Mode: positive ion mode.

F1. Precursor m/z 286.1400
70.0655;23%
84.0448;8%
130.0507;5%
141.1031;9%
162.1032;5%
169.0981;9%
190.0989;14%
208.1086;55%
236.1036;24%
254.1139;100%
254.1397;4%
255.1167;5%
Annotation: Likely formula C12H19N3O5 ([M+H]+, ion C12H20N3O5+). RT 0.6 min.
Annotated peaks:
- 254.1139 = C11H16N3O4+ loss of CH4O
- 236.1036 = C11H14N3O3+ loss of CH6O2
- 208.1086 = C10H14N3O2+ loss of C2H6O3
- 169.0981 = C8H13N2O2+
- 162.1032 = C9H12N3+
- 141.1031 = C7H13N2O+
- 130.0507 = C5H8NO3+
- 84.0448 = C4H6NO+
- 70.0655 = C4H8N+

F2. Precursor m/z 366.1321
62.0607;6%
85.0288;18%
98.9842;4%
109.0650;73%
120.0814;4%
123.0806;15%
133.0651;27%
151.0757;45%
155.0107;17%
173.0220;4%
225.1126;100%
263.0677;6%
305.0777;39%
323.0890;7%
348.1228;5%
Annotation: Precursor loses C2H8NO4P to 225.1126. Fragments with one fitting formula: 123.0806 C8H11O+, 109.0650 C7H9O+, 85.0288 C4H5O2+, 62.0607 C2H8NO+. Ranked ion formulas (unconfirmed): C14H25NO8P+ (score 0.42, explains 92%); C19H21NNaO5+ (score 0.13, explains 90%). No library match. RT 2.0 min.

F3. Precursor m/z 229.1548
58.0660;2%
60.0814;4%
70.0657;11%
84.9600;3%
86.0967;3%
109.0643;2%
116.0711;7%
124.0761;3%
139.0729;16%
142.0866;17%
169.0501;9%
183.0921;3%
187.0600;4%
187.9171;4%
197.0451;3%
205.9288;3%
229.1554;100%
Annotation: Ion formula probably C11H21N2O3+. RT 0.9 min.
Annotated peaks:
- 229.1554 = C11H21N2O3+ precursor
- 142.0866 = C7H12NO2+ loss of C4H9NO
- 124.0761 = C7H10NO+
- 116.0711 = C5H10NO2+
- 109.0643 = C7H9O+
- 86.0967 = C5H12N+
- 70.0657 = C4H8N+
- 60.0814 = C3H10N+
- 58.0660 = C3H8N+

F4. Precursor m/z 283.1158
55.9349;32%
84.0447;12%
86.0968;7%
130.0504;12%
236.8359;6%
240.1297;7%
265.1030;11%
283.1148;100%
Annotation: Fragments with one fitting formula: 130.0504 C5H8NO3+, 86.0968 C5H12N+, 84.0447 C4H6NO+. Possible markers: 86.0968 (leucine or isoleucine immonium), 84.0447 (glutamate or glutamine fragment). No confident formula. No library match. RT 1.3 min.

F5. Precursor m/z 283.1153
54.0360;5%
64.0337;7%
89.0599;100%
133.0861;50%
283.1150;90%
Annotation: Ion formula probably C12H20NaO6+. A better scan would help confirm this. RT 1.8 min.
Annotated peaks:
- 283.1150 = C12H20NaO6+ precursor
- 133.0861 = C6H13O3+
- 89.0599 = C4H9O2+

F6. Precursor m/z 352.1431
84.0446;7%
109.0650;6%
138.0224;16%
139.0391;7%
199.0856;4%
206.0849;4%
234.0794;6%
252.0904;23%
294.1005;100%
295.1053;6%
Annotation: Ranked ion formulas (unconfirmed): C14H26NO7S+ (score 0.74, explains 84%). Under C14H26NO7S+: peaks explained: 294.1005 C11H20NO6S+, 252.0904 C9H18NO5S+, 234.0794 C9H16NO4S+, 206.0849 C8H16NO3S+, 139.0391 C7H7O3+, 138.0224 C3H8NO3S+, 109.0650 C7H9O+, 84.0446 C4H6NO+. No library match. RT 0.8 min.

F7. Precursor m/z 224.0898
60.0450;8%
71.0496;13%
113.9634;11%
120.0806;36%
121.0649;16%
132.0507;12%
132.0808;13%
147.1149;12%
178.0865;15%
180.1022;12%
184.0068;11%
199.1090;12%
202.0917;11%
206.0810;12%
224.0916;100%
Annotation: Fragments with one fitting formula: 132.0808 C9H10N+, 120.0806 C8H10N+, 71.0496 C4H7O+, 60.0450 C2H6NO+. Possible markers: 120.0806 (phenylalanine immonium). No confident formula. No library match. RT 0.6 min.

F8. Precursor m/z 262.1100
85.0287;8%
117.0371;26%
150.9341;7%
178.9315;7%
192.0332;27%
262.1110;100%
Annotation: Fragments with one fitting formula: 85.0287 C4H5O2+. Ranked ion formulas (unconfirmed): C11H20NO4S+ (score 0.18, explains 72%). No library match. RT 0.8 min.

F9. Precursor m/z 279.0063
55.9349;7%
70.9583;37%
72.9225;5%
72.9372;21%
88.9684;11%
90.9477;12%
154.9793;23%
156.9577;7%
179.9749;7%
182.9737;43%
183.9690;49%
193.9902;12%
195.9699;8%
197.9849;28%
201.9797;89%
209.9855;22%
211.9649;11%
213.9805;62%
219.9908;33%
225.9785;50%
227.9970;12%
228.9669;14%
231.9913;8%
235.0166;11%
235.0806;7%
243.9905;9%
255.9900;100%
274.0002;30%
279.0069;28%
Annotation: Reads as inorganic or metal-containing ion. RT 1.2 min.

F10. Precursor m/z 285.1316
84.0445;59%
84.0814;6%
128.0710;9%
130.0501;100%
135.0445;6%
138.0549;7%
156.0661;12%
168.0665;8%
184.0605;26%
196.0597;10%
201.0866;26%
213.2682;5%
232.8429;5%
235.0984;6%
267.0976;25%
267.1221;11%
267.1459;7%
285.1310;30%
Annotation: Precursor loses H2O to 267.1221. Fragments with one fitting formula: 128.0710 C6H10NO2+, 84.0814 C5H10N+, 84.0445 C4H6NO+. Possible markers: 84.0445 (glutamate or glutamine fragment). No confident formula. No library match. RT 0.9 min.

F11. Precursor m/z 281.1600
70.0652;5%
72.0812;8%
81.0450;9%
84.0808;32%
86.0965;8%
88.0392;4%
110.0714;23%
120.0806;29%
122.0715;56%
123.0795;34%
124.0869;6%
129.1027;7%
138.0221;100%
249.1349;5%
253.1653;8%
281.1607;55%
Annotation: Fragments with one fitting formula: 129.1027 C6H13N2O+, 124.0869 C6H10N3+, 122.0715 C6H8N3+, 120.0806 C8H10N+, 110.0714 C5H8N3+, 86.0965 C5H12N+, 84.0808 C5H10N+, 81.0450 C4H5N2+, 72.0812 C4H10N+, 70.0652 C4H8N+. Possible markers: 120.0806 (phenylalanine immonium), 110.0714 (histidine immonium), 84.0808 (lysine or pipecolate immonium). Ranked ion formulas (unconfirmed): C13H21N4O3+ (score 0.13, explains 95%). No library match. RT 0.5 min.

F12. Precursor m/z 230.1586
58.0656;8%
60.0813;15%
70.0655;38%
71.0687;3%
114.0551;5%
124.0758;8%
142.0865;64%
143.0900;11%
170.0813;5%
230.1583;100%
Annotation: [M]+ of C11H21N2O3; best candidate, uncertain: Tmap, CC(C(=O)N1CCCC1C(=O)[O-])[N+](C)(C)C. Class: Carboxylic acids and derivatives. What was isolated is the M+1 isotope of that ion. RT 0.3 min.

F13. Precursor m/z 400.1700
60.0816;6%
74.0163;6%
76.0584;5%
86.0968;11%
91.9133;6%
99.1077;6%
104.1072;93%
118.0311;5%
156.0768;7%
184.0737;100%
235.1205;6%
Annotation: Fragments with one fitting formula: 156.0768 C6H10N3O2+, 104.1072 C5H14NO+, 86.0968 C5H12N+, 60.0816 C3H10N+. Possible markers: 104.1072 (choline). No confident formula. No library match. RT 0.9 min.

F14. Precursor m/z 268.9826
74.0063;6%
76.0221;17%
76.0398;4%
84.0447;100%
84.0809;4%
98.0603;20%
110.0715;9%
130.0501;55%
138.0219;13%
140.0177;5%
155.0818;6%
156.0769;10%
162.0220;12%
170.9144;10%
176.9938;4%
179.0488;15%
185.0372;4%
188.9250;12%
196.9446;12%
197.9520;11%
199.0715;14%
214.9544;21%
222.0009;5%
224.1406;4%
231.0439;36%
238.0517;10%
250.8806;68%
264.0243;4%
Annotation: No confident formula. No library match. RT 0.3 min.

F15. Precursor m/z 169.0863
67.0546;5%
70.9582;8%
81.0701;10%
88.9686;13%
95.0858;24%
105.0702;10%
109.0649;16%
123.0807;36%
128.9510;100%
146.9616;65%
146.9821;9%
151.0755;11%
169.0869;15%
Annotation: Ion formula probably C9H13O3+. Much of the strong signal is not assigned to this ion. RT 1.9 min.

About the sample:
Species: Mus musculus
Instrument: Q Exactive
Preparation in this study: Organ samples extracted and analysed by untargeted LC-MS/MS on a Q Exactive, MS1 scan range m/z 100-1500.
Sex: female
Material: heart
Study: ABX 3D Mouse Plates 22-28
